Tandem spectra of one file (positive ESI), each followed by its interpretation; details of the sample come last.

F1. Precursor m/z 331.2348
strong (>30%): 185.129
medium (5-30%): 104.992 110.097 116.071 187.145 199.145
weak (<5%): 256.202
Candidate ion formulas, none certain: C15H31N4O4+, score 0.80. The first would be C15H30N4O4 as [M+H]+. Assuming C15H31N4O4+: main product ions: 199.145 C10H19N2O2+, 187.145 C9H19N2O2+, 185.129 C9H17N2O2+, 116.071 C5H10NO2+. It comes off at 2.8 min.

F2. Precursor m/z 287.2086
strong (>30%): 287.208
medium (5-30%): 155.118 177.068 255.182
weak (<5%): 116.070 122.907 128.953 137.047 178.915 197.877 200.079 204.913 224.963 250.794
Mass differences fit CH4O to 255.182. By mass alone: 155.118 C8H15N2O+. It comes off at 2.8 min.

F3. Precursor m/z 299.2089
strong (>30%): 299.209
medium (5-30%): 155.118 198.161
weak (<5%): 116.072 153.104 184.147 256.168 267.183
Candidate ion formulas, none certain: C14H27N4O3+, score 0.09. Mass differences fit CH4O to 267.183. By mass alone: 155.118 C8H15N2O+. It comes off at 2.9 min.

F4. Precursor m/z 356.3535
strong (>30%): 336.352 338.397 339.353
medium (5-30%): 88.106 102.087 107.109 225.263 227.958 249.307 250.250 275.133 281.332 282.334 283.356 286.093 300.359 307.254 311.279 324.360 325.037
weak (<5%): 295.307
Best ion formula, uncertain: C22H46NO2+. This scan alone may not settle the call. Much of the strong signal is not assigned to this ion. It comes off at 2.9 min.

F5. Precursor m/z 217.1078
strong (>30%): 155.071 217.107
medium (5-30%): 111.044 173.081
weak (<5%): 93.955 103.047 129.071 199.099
[M+H]+ of C10H16O5; best candidate, uncertain: Lactone G (AA-DEG), O=C1CCCCC(=O)OCCOCCO1. This scan alone may not settle the call. It comes off at 2.9 min.
Chance of each structure: Lactone G (AA-DEG), O=C1CCCCC(=O)OCCOCCO1 as [M+H]+ 0.57; bis(2-hydroxyethyl) hexanedioate, O=C(CCCCC(=O)OCCO)OCCO as [M+H-H2O]+ 0.05; 6-[2-(2-hydroxyethoxy)ethoxy]-6-oxohexanoic acid, O=C(O)CCCCC(=O)OCCOCCO as [M+H-H2O]+ 0.04; not listed 0.34

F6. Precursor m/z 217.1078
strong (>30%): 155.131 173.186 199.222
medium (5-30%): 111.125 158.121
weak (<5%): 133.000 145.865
Best ion formula, uncertain: C10H17O5+. This scan alone may not settle the call. Much of the strong signal is not assigned to this ion. It comes off at 2.9 min.

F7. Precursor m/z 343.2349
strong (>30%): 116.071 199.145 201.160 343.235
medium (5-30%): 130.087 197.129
Candidate ion formulas, none certain: C16H31N4O4+, score 0.76. The first would be C16H30N4O4 as [M+H]+. Assuming C16H31N4O4+: peaks explained: 201.160 C10H21N2O2+, 199.145 C10H19N2O2+, 116.071 C5H10NO2+. It comes off at 3.0 min.

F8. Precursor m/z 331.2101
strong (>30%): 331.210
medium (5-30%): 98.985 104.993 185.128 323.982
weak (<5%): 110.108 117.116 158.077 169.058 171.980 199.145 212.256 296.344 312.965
Best ion formula, uncertain: C15H32NaO6+. Another ion of the same compound would help confirm this. It comes off at 3.0 min.

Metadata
Organism or sample type: Homo sapiens
MS platform: LTQ Orbitrap Velos
Time: 48 h
Material: cells
Strain: HEK293T
Treatment: viral protein E plasmid
Title: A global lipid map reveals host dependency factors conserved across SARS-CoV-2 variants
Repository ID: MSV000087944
